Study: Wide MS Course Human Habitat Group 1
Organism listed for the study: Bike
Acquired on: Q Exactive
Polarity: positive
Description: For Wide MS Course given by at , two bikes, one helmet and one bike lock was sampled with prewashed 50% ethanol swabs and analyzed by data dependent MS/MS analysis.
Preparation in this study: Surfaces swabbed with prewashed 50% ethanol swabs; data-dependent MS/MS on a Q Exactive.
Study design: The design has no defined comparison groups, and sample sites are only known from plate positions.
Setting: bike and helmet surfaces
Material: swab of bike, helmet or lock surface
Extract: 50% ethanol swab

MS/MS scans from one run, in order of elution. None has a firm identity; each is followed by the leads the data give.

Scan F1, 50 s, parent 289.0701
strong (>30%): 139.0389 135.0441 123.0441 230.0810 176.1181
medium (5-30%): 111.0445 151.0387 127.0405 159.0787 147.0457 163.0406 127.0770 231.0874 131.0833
Small ions: 123.0441 C7H7O2+, 111.0445 C6H7O2+.

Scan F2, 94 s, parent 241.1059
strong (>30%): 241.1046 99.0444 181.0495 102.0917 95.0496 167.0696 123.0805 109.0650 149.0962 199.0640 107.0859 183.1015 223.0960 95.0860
Ion formula probably C10H18NaO5+. This ion alone may not settle the call. Estimated probability 0.80.
Fragment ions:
- 241.1046 C10H18NaO5+ precursor
- 183.1015 C10H15O3+ (loss of H3NaO2)
- 167.0696 C9H11O3+ (loss of CH7NaO2)
- 109.0650 C7H9O+
- 107.0859 C8H11+
- 99.0444 C5H7O2+
- 95.0860 C7H11+
- 95.0496 C6H7O+

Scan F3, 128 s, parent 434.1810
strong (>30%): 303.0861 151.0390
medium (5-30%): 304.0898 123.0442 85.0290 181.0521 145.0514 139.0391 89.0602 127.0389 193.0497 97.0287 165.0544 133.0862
Ion formula probably C22H28NO8+. Estimated probability 0.66.
Fragment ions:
- 303.0861 C16H15O6+
- 193.0497 C10H9O4+
- 181.0521 C12H7NO+•
- 165.0544 C9H9O3+
- 151.0390 C8H7O3+
- 145.0514 C9H7NO+•
- 139.0391 C7H7O3+
- 127.0389 C6H7O3+
- 123.0442 C7H7O2+
- 97.0287 C5H5O2+
- 89.0602 C4H9O2+
- 85.0290 C4H5O2+

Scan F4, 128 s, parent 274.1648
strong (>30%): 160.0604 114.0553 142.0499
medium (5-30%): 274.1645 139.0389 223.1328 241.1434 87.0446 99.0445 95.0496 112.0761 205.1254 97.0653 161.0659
C13H24NO5+; most likely C13H23NO5 as [M+H]+. No structure assigned. Likely class: Carboxylic acids and derivatives. Estimated probability 0.84.
Fragment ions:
- 274.1645 C13H24NO5+ precursor
- 160.0604 C6H10NO4+
- 142.0499 C6H8NO3+
- 139.0389 C7H7O3+
- 114.0553 C5H8NO2+
- 112.0761 C6H10NO+
- 99.0445 C5H7O2+
- 97.0653 C6H9O+
- 95.0496 C6H7O+
- 87.0446 C4H7O2+

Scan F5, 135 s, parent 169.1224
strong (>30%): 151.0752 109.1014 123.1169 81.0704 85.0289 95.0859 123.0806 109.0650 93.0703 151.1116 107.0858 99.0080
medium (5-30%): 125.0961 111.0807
Composition C10H17O2+; not identified further. Estimated probability 1.00.
Fragment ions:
- 151.1116 C10H15O+ (loss of H2O)
- 123.1169 C9H15+ (loss of CH2O2)
- 111.0807 C7H11O+ (loss of C3H6O)
- 109.1014 C8H13+ (loss of C2H4O2)
- 109.0650 C7H9O+ (loss of C3H8O)
- 107.0858 C8H11+ (loss of C2H6O2)
- 95.0859 C7H11+ (loss of C3H6O2)
- 93.0703 C7H9+ (loss of C3H8O2)
- 85.0289 C4H5O2+ (loss of C6H12)
- 81.0704 C6H9+ (loss of C4H8O2)

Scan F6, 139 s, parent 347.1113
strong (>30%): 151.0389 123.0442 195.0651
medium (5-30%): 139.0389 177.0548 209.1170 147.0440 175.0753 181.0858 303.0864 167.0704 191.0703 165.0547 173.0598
C18H19O7+; most likely C18H18O7 as [M+H]+. No structure assigned. Estimated probability 0.74.
Fragment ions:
- 303.0864 C16H15O6+ (loss of C2H4O)
- 195.0651 C10H11O4+
- 191.0703 C11H11O3+
- 181.0858 C10H13O3+
- 177.0548 C10H9O3+
- 175.0753 C11H11O2+
- 173.0598 C11H9O2+
- 167.0704 C9H11O3+
- 165.0547 C9H9O3+
- 151.0389 C8H7O3+
- 147.0440 C9H7O2+
- 139.0389 C7H7O3+
- 123.0442 C7H7O2+

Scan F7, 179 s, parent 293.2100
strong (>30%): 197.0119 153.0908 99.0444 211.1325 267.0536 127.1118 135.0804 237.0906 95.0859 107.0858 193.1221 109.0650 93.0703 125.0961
C18H29O3+; most likely C18H28O3 as [M+H]+. No structure assigned. Estimated probability 0.92.
Fragment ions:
- 211.1325 C12H19O3+ (loss of C6H10)
- 193.1221 C12H17O2+
- 153.0908 C9H13O2+
- 127.1118 C8H15O+
- 109.0650 C7H9O+
- 107.0858 C8H11+
- 99.0444 C5H7O2+
- 95.0859 C7H11+
- 93.0703 C7H9+

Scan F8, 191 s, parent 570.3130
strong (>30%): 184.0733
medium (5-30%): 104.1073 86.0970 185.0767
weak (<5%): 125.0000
Small ions: 104.1073 C5H14NO+, 86.0970 C5H12N+. Possible markers: 104.1073 (choline).

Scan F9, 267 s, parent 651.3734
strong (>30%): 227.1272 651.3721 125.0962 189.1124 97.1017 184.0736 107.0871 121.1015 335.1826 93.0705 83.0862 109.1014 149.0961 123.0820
Small ions: 109.1014 C8H13+, 97.1017 C7H13+, 93.0705 C7H9+, 83.0862 C6H11+.

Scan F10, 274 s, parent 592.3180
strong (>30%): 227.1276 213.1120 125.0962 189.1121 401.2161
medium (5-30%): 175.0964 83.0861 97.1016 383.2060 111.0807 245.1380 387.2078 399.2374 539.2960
Small ions: 111.0807 C7H11O+, 97.1016 C7H13+, 83.0861 C6H11+.

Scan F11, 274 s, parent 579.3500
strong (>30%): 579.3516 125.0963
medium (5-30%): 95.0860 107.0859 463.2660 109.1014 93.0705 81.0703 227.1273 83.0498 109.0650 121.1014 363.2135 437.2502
Formula candidates: C30H52NaO9+ (score 0.23, explains 100%). Small ions: 109.1014 C8H13+, 109.0650 C7H9O+, 107.0859 C8H11+, 95.0860 C7H11+, 93.0705 C7H9+, 83.0498 C5H7O+, 81.0703 C6H9+.

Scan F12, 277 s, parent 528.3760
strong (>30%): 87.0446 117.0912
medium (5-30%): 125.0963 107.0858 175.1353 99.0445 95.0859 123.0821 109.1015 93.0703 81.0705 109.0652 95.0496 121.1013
Small ions: 117.0912 C6H13O2+, 109.1015 C8H13+, 109.0652 C7H9O+, 107.0858 C8H11+, 99.0445 C5H7O2+, 95.0859 C7H11+, 95.0496 C6H7O+, 93.0703 C7H9+, 87.0446 C4H7O2+, 81.0705 C6H9+.

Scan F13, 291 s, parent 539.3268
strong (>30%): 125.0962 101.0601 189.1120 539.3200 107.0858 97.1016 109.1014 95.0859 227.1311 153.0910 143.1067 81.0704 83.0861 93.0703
Small ions: 143.1067 C8H15O2+, 109.1014 C8H13+, 107.0858 C8H11+, 101.0601 C5H9O2+, 97.1016 C7H13+, 95.0859 C7H11+, 93.0703 C7H9+, 83.0861 C6H11+, 81.0704 C6H9+.

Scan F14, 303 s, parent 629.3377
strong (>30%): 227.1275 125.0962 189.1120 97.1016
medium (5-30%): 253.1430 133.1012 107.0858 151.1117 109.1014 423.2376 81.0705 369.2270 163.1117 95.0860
Small ions: 109.1014 C8H13+, 107.0858 C8H11+, 97.1016 C7H13+, 95.0860 C7H11+, 81.0705 C6H9+.

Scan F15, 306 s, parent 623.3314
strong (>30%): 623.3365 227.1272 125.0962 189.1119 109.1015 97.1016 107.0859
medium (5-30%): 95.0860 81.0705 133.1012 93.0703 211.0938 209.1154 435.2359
Small ions: 109.1015 C8H13+, 107.0859 C8H11+, 97.1016 C7H13+, 95.0860 C7H11+, 93.0703 C7H9+, 81.0705 C6H9+.

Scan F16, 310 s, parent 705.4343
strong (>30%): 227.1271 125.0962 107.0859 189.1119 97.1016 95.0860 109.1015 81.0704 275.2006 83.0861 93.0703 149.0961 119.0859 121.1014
Formula candidates: C43H61O8+ (score 0.46, explains 100%); C36H66O11P+ (score 0.20, explains 100%). Small ions: 119.0859 C9H11+, 109.1015 C8H13+, 107.0859 C8H11+, 97.1016 C7H13+, 95.0860 C7H11+, 93.0703 C7H9+, 83.0861 C6H11+, 81.0704 C6H9+.

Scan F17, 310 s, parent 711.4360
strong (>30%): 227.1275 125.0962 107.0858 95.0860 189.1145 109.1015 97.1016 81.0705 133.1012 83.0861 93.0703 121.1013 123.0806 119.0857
Small ions: 119.0857 C9H11+, 109.1015 C8H13+, 107.0858 C8H11+, 97.1016 C7H13+, 95.0860 C7H11+, 93.0703 C7H9+, 83.0861 C6H11+, 81.0705 C6H9+.

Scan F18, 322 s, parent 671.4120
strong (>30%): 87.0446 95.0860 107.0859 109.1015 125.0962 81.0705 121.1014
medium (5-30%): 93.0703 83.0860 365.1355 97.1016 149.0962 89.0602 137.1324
Small ions: 137.1324 C10H17+, 109.1015 C8H13+, 107.0859 C8H11+, 97.1016 C7H13+, 95.0860 C7H11+, 93.0703 C7H9+, 89.0602 C4H9O2+, 87.0446 C4H7O2+, 83.0860 C6H11+, 81.0705 C6H9+. Possible markers: 89.0602 (polyethylene glycol unit).

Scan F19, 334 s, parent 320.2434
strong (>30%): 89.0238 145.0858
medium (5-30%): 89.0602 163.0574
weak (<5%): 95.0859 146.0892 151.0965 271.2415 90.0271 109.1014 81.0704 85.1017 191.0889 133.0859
C16H34NO5+; most likely C16H30O5 as [M+NH4]+. No structure assigned. Estimated probability 0.90.
Fragment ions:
- 151.0965 C6H15O4+
- 145.0858 C7H13O3+
- 109.1014 C8H13+
- 95.0859 C7H11+
- 89.0602 C4H9O2+
- 89.0238 C3H5O3+
Candidates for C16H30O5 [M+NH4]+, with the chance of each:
- 54% dibutyl 2-butoxybutanedioate, CCCCOC(=O)CC(OCCCC)C(=O)OCCCC
- 15% bis(2-methylpropyl) 2-(2-methylpropoxy)butanedioate, CC(C)COC(=O)CC(OCC(C)C)C(=O)OCC(C)C
- 4% bis(2-methylpropyl) 2-butoxybutanedioate, CCCCOC(CC(=O)OCC(C)C)C(=O)OCC(C)C
- 27% other

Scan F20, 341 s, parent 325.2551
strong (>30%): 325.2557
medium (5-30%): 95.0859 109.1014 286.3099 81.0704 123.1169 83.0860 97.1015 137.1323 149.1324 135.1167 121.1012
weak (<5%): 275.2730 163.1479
Ion formula probably C20H37OS+. Estimated probability 0.53.
Fragment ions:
- 325.2557 C20H37OS+ precursor
- 275.2730 C20H35+ (loss of H2OS)
- 163.1479 C12H19+
- 149.1324 C11H17+
- 137.1323 C10H17+
- 135.1167 C10H15+
- 123.1169 C9H15+
- 109.1014 C8H13+
- 97.1015 C7H13+
- 95.0859 C7H11+
- 83.0860 C6H11+
- 81.0704 C6H9+

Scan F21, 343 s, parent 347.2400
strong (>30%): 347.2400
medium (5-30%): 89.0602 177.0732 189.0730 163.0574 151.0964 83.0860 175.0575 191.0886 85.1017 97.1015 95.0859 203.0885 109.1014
Small ions: 109.1014 C8H13+, 97.1015 C7H13+, 95.0859 C7H11+, 89.0602 C4H9O2+, 85.1017 C6H13+, 83.0860 C6H11+. Possible markers: 89.0602 (polyethylene glycol unit).

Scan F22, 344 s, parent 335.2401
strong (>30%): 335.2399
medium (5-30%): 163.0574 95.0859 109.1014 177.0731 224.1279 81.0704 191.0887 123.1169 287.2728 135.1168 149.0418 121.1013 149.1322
Formula candidates: C21H35OS+ (score 0.86, explains 94%). Under C21H35OS+: fragments: 287.2728 C21H35+, 191.0887 C12H15S+, 177.0731 C11H13S+, 163.0574 C10H11S+, 149.1322 C11H17+, 149.0418 C9H9S+, 135.1168 C10H15+, 123.1169 C9H15+, 109.1014 C8H13+, 95.0859 C7H11+, 81.0704 C6H9+.

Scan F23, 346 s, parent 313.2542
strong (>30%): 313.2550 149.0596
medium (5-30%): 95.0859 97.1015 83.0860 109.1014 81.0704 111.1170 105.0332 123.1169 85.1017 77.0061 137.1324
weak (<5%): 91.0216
Ion formula probably C19H37OS+. Estimated probability 0.85.
Fragment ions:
- 313.2550 C19H37OS+ precursor
- 137.1324 C10H17+
- 123.1169 C9H15+
- 111.1170 C8H15+
- 109.1014 C8H13+
- 97.1015 C7H13+
- 95.0859 C7H11+
- 91.0216 C3H7OS+
- 85.1017 C6H13+
- 83.0860 C6H11+
- 81.0704 C6H9+
- 77.0061 C2H5OS+

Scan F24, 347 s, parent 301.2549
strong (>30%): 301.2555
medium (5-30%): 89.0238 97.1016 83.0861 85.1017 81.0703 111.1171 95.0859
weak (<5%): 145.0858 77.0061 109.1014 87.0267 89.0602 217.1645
C18H37OS+; most likely C18H36OS as [M+H]+. No structure assigned. Estimated probability 0.72.
Fragment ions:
- 301.2555 C18H37OS+ precursor
- 111.1171 C8H15+
- 109.1014 C8H13+
- 97.1016 C7H13+
- 95.0859 C7H11+
- 87.0267 C4H7S+
- 85.1017 C6H13+
- 83.0861 C6H11+
- 81.0703 C6H9+
- 77.0061 C2H5OS+

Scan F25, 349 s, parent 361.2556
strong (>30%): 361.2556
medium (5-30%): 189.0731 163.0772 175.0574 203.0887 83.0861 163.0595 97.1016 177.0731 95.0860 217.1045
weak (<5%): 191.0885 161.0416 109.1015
Small ions: 109.1015 C8H13+, 97.1016 C7H13+, 95.0860 C7H11+, 83.0861 C6H11+.

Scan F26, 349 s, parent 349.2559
strong (>30%): 349.2557
medium (5-30%): 163.0574 177.0732 109.1015 95.0859 81.0704 191.0886 123.1170 89.0602 151.0964 149.1324 135.1185 121.1013
weak (<5%): 163.1502
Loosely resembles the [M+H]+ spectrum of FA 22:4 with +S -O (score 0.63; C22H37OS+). Small ions: 149.1324 C11H17+, 123.1170 C9H15+, 109.1015 C8H13+, 95.0859 C7H11+, 89.0602 C4H9O2+, 81.0704 C6H9+. Possible markers: 89.0602 (polyethylene glycol unit).

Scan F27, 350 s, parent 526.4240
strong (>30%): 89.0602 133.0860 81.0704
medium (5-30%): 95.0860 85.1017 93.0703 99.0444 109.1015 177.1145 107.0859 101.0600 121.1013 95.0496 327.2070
Small ions: 109.1015 C8H13+, 107.0859 C8H11+, 101.0600 C5H9O2+, 99.0444 C5H7O2+, 95.0860 C7H11+, 95.0496 C6H7O+, 93.0703 C7H9+, 89.0602 C4H9O2+, 85.1017 C6H13+, 81.0704 C6H9+. Possible markers: 89.0602 (polyethylene glycol unit).

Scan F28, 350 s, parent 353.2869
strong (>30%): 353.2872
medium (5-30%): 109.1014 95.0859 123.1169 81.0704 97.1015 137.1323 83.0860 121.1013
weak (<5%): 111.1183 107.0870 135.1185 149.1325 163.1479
Small ions: 163.1479 C12H19+, 149.1325 C11H17+, 137.1323 C10H17+, 123.1169 C9H15+, 109.1014 C8H13+, 97.1015 C7H13+, 95.0859 C7H11+, 83.0860 C6H11+, 81.0704 C6H9+.

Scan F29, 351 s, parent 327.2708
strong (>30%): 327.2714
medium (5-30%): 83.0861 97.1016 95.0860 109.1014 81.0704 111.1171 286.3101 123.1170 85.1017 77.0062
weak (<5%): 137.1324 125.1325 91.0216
Ion formula probably C20H39OS+. Estimated probability 0.59.
Fragment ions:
- 327.2714 C20H39OS+ precursor
- 137.1324 C10H17+
- 125.1325 C9H17+
- 123.1170 C9H15+
- 111.1171 C8H15+
- 109.1014 C8H13+
- 97.1016 C7H13+
- 95.0860 C7H11+
- 91.0216 C3H7OS+
- 85.1017 C6H13+
- 83.0861 C6H11+
- 81.0704 C6H9+
- 77.0062 C2H5OS+
